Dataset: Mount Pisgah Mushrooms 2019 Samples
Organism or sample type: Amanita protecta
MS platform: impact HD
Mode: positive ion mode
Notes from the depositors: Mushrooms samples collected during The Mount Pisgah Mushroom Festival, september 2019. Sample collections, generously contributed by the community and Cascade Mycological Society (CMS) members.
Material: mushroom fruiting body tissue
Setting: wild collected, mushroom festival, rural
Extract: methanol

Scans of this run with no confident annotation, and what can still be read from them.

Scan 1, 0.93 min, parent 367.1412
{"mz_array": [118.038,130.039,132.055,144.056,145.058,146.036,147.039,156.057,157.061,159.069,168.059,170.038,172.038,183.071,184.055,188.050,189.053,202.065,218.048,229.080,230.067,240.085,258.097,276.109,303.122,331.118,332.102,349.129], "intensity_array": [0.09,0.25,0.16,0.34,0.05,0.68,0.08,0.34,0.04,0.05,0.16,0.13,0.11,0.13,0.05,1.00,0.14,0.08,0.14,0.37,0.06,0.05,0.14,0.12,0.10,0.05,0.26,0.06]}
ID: Losses from the precursor: H2O + NH3 to 332.102. Fragments with one fitting formula: 132.055 C7H6N3+.

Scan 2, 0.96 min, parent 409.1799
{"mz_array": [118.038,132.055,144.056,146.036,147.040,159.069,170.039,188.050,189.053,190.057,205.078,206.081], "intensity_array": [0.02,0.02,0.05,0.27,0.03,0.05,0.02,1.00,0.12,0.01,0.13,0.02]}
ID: No annotation.

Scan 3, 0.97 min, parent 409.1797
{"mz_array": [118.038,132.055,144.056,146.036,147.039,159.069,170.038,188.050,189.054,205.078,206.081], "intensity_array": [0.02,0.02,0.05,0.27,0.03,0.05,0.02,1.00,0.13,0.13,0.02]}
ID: Unknown.

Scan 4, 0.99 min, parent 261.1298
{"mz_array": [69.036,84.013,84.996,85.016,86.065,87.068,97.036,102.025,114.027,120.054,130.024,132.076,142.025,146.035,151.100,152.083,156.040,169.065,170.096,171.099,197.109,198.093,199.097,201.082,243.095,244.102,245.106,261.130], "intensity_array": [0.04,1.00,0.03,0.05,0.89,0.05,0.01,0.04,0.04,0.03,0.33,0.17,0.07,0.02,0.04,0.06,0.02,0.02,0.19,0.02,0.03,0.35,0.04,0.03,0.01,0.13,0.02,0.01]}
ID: Losses from the precursor: NH3 to 244.102.

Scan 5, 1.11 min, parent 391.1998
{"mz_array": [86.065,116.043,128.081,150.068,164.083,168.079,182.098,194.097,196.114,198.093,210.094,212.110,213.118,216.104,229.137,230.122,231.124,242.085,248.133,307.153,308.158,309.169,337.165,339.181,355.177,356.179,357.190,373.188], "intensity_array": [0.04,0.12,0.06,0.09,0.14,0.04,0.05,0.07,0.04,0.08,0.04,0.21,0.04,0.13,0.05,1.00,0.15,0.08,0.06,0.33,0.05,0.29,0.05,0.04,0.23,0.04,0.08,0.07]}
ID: Losses from the precursor: 2 H2O to 355.177. Fragments with one fitting formula: 128.081 C5H10N3O+.

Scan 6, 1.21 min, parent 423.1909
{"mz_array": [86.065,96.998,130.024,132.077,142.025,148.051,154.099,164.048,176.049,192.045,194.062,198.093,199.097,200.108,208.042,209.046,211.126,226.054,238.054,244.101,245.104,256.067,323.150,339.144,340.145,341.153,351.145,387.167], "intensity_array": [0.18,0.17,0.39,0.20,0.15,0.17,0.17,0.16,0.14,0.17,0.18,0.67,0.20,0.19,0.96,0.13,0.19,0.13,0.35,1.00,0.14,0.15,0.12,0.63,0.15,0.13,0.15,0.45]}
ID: Losses from the precursor: 2 H2O to 387.167.

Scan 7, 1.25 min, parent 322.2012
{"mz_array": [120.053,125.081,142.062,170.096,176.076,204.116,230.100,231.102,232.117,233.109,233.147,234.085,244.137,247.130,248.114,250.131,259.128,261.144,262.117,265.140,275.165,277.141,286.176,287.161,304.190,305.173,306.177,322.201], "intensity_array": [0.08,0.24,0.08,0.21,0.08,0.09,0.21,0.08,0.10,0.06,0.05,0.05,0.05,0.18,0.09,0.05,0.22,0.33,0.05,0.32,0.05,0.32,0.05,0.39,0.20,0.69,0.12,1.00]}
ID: Ion formula probably C18H28NO4+. The call may need more than this one scan.

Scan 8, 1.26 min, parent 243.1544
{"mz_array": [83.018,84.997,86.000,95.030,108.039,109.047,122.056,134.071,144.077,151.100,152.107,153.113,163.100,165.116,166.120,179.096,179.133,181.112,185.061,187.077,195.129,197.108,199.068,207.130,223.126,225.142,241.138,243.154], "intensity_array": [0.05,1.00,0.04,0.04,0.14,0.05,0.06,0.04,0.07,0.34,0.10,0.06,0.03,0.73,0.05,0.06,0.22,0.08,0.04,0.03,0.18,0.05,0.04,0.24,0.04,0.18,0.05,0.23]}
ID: Losses from the precursor: H2O to 225.142. Fragments with one fitting formula: 153.113 C7H13N4+.

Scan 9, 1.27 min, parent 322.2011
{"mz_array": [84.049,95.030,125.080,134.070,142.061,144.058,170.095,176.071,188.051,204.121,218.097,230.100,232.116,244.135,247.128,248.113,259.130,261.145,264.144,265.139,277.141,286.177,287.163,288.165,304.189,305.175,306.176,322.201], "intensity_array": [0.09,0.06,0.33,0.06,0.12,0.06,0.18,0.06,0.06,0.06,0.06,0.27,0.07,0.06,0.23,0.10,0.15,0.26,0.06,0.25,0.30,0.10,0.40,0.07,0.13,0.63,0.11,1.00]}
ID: Ion formula probably C18H28NO4+. The call may need more than this one scan.

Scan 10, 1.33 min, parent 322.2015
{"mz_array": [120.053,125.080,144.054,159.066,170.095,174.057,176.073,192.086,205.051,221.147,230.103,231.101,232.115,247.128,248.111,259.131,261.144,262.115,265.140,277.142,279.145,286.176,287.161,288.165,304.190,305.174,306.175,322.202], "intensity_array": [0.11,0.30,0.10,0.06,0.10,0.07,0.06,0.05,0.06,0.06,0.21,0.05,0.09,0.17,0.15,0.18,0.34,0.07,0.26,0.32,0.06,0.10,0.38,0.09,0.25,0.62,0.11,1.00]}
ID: Ion formula probably C18H28NO4+. The call may need more than this one scan.

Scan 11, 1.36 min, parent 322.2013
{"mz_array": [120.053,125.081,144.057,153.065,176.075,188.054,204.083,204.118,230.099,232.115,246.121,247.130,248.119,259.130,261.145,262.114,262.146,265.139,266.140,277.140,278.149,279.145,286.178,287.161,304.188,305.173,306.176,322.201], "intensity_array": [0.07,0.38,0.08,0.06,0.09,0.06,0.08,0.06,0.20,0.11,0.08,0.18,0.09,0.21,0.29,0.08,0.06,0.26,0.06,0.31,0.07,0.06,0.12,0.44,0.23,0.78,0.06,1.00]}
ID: Ion formula probably C18H28NO4+. The call may need more than this one scan.

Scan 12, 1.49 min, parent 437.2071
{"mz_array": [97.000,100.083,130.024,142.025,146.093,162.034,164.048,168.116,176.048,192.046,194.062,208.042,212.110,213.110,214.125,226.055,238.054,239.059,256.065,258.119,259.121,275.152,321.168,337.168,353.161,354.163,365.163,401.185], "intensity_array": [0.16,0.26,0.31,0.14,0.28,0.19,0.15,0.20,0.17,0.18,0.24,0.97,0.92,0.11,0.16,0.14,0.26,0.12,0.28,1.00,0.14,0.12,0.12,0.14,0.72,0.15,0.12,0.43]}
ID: Losses from the precursor: 2 H2O to 401.185, C6H10O5 to 275.152.

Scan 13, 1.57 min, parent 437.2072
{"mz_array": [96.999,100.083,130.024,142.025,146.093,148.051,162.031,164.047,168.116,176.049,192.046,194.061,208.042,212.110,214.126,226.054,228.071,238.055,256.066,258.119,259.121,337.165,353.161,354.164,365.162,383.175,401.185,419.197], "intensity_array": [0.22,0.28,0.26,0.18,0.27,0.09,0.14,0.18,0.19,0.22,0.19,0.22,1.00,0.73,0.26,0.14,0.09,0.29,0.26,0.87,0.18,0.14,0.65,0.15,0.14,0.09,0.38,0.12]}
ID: Losses from the precursor: H2O to 419.197, 2 H2O to 401.185. Tentative formulas, best first: C17H33N4O7S+ (83% of fragment height).

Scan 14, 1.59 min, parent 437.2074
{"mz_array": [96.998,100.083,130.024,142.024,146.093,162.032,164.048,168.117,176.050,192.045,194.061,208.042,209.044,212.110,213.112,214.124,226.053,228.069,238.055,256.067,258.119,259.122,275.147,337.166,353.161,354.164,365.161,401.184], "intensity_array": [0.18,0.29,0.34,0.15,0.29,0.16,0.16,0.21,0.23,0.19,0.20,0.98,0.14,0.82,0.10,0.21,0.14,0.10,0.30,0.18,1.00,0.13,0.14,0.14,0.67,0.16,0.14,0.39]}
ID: Losses from the precursor: 2 H2O to 401.184. Tentative formulas, best first: C17H33N4O7S+ (82% of fragment height).

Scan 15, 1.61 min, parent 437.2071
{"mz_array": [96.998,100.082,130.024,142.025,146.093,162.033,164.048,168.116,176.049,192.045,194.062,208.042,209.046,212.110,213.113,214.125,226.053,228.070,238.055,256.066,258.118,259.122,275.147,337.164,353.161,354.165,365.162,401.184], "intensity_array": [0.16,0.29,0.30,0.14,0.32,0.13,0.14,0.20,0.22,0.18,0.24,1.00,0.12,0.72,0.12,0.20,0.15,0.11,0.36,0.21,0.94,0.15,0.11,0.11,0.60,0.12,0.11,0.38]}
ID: Losses from the precursor: 2 H2O to 401.184. Tentative formulas, best first: C17H33N4O7S+ (82% of fragment height).
